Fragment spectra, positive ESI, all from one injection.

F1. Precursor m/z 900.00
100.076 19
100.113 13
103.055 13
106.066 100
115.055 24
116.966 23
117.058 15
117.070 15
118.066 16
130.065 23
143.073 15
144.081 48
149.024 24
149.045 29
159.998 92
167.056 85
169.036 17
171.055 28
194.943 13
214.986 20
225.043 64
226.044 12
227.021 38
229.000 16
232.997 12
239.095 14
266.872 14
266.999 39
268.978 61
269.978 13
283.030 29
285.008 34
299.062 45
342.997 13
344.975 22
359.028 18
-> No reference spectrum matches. No confident formula. Small ions: 149.045 C5H9O5+, 144.081 C10H10N+, 130.065 C9H8N+, 118.066 C8H8N+, 117.070 C9H9+, 115.055 C9H7+, 106.066 C7H8N+, 103.055 C8H7+, 100.113 C6H14N+, 100.076 C5H10NO+. Commonly read as 130.065 (indole methylene), though other structures fit. Retention 172 s.

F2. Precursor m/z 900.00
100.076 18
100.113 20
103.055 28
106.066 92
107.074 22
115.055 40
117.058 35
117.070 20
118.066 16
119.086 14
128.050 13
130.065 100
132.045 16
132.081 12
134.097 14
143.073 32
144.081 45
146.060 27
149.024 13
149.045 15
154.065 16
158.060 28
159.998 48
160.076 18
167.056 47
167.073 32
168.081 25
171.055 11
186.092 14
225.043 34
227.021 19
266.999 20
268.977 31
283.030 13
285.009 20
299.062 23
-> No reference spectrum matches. No confident formula. Small ions: 149.045 C5H9O5+, 144.081 C10H10N+, 134.097 C9H12N+, 132.081 C9H10N+, 130.065 C9H8N+, 128.050 C9H6N+, 119.086 C9H11+, 117.070 C9H9+, 115.055 C9H7+, 106.066 C7H8N+, 103.055 C8H7+, 100.113 C6H14N+, 100.076 C5H10NO+. Commonly read as 130.065 (indole methylene), though other structures fit. Retention 178 s.

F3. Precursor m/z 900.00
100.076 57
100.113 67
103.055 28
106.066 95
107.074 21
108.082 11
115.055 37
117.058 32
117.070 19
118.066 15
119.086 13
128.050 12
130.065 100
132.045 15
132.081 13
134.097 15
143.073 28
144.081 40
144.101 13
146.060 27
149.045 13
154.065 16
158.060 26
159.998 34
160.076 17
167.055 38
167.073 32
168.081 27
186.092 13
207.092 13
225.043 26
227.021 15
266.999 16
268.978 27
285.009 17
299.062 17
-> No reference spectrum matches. No confident formula. Small ions: 149.045 C5H9O5+, 144.081 C10H10N+, 134.097 C9H12N+, 132.081 C9H10N+, 130.065 C9H8N+, 128.050 C9H6N+, 119.086 C9H11+, 117.070 C9H9+, 115.055 C9H7+, 106.066 C7H8N+, 103.055 C8H7+, 100.113 C6H14N+, 100.076 C5H10NO+. Commonly read as 130.065 (indole methylene), though other structures fit. Retention 179 s.

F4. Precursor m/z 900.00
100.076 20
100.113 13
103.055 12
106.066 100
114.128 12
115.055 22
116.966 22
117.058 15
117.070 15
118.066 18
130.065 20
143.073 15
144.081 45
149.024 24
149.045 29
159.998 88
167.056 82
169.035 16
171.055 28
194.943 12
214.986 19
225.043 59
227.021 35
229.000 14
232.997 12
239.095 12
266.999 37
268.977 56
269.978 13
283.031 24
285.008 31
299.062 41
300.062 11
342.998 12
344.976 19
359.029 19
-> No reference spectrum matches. No confident formula. Small ions: 149.045 C5H9O5+, 144.081 C10H10N+, 130.065 C9H8N+, 118.066 C8H8N+, 117.070 C9H9+, 115.055 C9H7+, 114.128 C7H16N+, 106.066 C7H8N+, 103.055 C8H7+, 100.113 C6H14N+, 100.076 C5H10NO+. Commonly read as 130.065 (indole methylene), though other structures fit. Retention 171 s.

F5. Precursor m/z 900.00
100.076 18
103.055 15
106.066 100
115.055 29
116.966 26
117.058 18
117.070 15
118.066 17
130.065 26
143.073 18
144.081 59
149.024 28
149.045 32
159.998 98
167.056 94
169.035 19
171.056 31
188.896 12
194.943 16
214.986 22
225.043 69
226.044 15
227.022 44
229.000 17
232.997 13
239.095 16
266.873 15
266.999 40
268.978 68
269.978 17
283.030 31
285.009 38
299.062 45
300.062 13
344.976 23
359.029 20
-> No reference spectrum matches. No confident formula. Small ions: 149.045 C5H9O5+, 144.081 C10H10N+, 130.065 C9H8N+, 117.070 C9H9+, 115.055 C9H7+, 106.066 C7H8N+, 103.055 C8H7+, 100.076 C5H10NO+. Commonly read as 130.065 (indole methylene), though other structures fit. Retention 174 s.

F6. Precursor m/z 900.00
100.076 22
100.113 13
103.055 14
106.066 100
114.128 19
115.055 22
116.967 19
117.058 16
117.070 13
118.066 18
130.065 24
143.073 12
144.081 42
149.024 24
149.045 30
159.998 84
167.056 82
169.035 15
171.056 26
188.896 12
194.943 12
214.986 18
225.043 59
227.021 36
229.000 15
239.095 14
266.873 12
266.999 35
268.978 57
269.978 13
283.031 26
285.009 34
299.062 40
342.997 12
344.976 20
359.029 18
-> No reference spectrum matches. No confident formula. Small ions: 149.045 C5H9O5+, 144.081 C10H10N+, 130.065 C9H8N+, 117.070 C9H9+, 115.055 C9H7+, 114.128 C7H16N+, 106.066 C7H8N+, 103.055 C8H7+, 100.113 C6H14N+, 100.076 C5H10NO+. Commonly read as 130.065 (indole methylene), though other structures fit. Retention 170 s.

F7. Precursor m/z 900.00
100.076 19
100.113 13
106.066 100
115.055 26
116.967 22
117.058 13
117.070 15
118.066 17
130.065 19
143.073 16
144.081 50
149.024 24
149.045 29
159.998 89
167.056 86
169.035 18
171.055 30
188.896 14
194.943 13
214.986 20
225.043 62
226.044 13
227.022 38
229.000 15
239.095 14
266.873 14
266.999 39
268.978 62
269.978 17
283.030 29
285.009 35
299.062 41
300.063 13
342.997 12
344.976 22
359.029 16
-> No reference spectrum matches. No confident formula. Small ions: 149.045 C5H9O5+, 144.081 C10H10N+, 130.065 C9H8N+, 117.070 C9H9+, 115.055 C9H7+, 106.066 C7H8N+, 100.113 C6H14N+, 100.076 C5H10NO+. Commonly read as 130.065 (indole methylene), though other structures fit. Retention 173 s.

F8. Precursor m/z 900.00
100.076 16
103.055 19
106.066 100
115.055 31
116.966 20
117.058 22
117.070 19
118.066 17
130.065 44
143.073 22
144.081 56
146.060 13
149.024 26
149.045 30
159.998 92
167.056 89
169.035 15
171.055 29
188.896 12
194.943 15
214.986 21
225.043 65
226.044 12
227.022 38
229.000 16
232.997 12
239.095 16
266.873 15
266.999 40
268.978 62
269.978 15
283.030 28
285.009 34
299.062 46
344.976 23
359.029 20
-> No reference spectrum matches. No confident formula. Small ions: 149.045 C5H9O5+, 144.081 C10H10N+, 130.065 C9H8N+, 117.070 C9H9+, 115.055 C9H7+, 106.066 C7H8N+, 103.055 C8H7+, 100.076 C5H10NO+. Commonly read as 130.065 (indole methylene), though other structures fit. Retention 175 s.

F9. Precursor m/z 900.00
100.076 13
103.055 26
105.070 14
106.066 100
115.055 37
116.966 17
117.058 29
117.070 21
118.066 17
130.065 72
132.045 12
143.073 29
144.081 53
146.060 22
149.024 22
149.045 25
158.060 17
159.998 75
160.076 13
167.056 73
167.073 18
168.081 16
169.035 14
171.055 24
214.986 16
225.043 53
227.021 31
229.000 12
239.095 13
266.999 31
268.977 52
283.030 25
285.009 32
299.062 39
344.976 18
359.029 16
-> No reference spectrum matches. No confident formula. Small ions: 149.045 C5H9O5+, 144.081 C10H10N+, 130.065 C9H8N+, 117.070 C9H9+, 115.055 C9H7+, 106.066 C7H8N+, 105.070 C8H9+, 103.055 C8H7+, 100.076 C5H10NO+. Commonly read as 130.065 (indole methylene), though other structures fit. Retention 176 s.

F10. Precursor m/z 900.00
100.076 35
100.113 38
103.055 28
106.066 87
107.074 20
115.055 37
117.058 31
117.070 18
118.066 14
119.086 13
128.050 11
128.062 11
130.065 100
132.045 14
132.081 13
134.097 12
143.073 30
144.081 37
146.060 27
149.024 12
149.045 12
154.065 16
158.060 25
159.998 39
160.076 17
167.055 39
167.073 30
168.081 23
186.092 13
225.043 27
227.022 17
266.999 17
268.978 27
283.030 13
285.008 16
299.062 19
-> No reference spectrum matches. No confident formula. Small ions: 149.045 C5H9O5+, 144.081 C10H10N+, 134.097 C9H12N+, 132.081 C9H10N+, 130.065 C9H8N+, 128.050 C9H6N+, 119.086 C9H11+, 117.070 C9H9+, 115.055 C9H7+, 106.066 C7H8N+, 103.055 C8H7+, 100.113 C6H14N+, 100.076 C5H10NO+. Commonly read as 130.065 (indole methylene), though other structures fit. Retention 178 s.

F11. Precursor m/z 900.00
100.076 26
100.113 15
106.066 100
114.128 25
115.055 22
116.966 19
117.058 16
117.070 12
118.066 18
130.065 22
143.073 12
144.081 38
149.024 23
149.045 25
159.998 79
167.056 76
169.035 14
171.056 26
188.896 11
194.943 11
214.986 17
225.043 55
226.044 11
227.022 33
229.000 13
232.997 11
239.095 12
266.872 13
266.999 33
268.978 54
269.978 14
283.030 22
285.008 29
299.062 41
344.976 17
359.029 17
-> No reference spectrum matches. No confident formula. Small ions: 149.045 C5H9O5+, 144.081 C10H10N+, 130.065 C9H8N+, 117.070 C9H9+, 115.055 C9H7+, 114.128 C7H16N+, 106.066 C7H8N+, 100.113 C6H14N+, 100.076 C5H10NO+. Commonly read as 130.065 (indole methylene), though other structures fit. Retention 170 s.

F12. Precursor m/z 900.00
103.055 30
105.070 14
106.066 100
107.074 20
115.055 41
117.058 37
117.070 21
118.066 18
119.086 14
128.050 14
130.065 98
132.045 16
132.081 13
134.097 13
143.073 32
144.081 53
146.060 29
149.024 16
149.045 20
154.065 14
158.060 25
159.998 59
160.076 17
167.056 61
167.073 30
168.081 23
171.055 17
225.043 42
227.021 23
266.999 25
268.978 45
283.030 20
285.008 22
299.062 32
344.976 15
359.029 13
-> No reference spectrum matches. No confident formula. Small ions: 149.045 C5H9O5+, 144.081 C10H10N+, 134.097 C9H12N+, 132.081 C9H10N+, 130.065 C9H8N+, 128.050 C9H6N+, 119.086 C9H11+, 117.070 C9H9+, 115.055 C9H7+, 106.066 C7H8N+, 105.070 C8H9+, 103.055 C8H7+. Commonly read as 130.065 (indole methylene), though other structures fit. Retention 177 s.

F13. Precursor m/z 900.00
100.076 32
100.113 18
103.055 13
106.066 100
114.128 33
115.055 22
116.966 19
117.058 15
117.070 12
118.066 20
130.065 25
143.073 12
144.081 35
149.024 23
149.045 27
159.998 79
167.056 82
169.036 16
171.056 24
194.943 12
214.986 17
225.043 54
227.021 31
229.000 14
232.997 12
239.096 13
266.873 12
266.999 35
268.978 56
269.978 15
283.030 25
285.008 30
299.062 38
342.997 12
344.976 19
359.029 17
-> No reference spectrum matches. No confident formula. Small ions: 149.045 C5H9O5+, 144.081 C10H10N+, 130.065 C9H8N+, 118.066 C8H8N+, 117.070 C9H9+, 115.055 C9H7+, 114.128 C7H16N+, 106.066 C7H8N+, 103.055 C8H7+, 100.113 C6H14N+, 100.076 C5H10NO+. Commonly read as 130.065 (indole methylene), though other structures fit. Retention 169 s.

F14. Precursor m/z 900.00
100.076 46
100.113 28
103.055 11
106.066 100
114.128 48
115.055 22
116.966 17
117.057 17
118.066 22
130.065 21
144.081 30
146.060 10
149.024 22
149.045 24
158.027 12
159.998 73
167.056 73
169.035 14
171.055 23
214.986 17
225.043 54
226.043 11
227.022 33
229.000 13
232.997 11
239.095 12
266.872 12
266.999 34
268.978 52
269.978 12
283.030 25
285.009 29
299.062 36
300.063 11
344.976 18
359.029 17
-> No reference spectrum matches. No confident formula. Small ions: 149.045 C5H9O5+, 144.081 C10H10N+, 130.065 C9H8N+, 118.066 C8H8N+, 115.055 C9H7+, 114.128 C7H16N+, 106.066 C7H8N+, 103.055 C8H7+, 100.113 C6H14N+, 100.076 C5H10NO+. Commonly read as 130.065 (indole methylene), though other structures fit. Retention 167 s.

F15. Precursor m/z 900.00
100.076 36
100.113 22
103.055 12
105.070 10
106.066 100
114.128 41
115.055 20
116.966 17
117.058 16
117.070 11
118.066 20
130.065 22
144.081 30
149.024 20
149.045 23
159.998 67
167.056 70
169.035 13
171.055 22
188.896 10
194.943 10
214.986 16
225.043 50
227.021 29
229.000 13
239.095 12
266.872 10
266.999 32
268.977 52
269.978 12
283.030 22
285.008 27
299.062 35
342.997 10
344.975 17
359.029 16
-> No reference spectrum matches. No confident formula. Small ions: 149.045 C5H9O5+, 144.081 C10H10N+, 130.065 C9H8N+, 118.066 C8H8N+, 117.070 C9H9+, 115.055 C9H7+, 114.128 C7H16N+, 106.066 C7H8N+, 105.070 C8H9+, 103.055 C8H7+, 100.113 C6H14N+, 100.076 C5H10NO+. Commonly read as 130.065 (indole methylene), though other structures fit. Retention 168 s.

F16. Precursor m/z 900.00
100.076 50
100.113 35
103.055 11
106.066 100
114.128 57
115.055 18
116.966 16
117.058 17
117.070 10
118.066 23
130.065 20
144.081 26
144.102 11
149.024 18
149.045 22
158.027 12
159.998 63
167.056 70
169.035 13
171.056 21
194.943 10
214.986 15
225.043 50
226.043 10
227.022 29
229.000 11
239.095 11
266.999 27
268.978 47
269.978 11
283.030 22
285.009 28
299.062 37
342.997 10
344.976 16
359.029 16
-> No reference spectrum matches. No confident formula. Small ions: 149.045 C5H9O5+, 144.081 C10H10N+, 130.065 C9H8N+, 118.066 C8H8N+, 117.070 C9H9+, 115.055 C9H7+, 114.128 C7H16N+, 106.066 C7H8N+, 103.055 C8H7+, 100.113 C6H14N+, 100.076 C5H10NO+. Commonly read as 130.065 (indole methylene), though other structures fit. Retention 166 s.

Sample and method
Acquired on: Q Exactive HF
Preparation in this study: Mixture of known natural product standards analysed on a Q Exactive HF with DDA MS/MS or all-ion fragmentation.
Sample: run type: standard; material: mixture of known natural products; method: all ion fragmentation (AIF), Q Exactive HF
Study: DDA MS/MS and AIF of a mixture of known Natural Products.
Tags: DDA, AIF, Natural Products
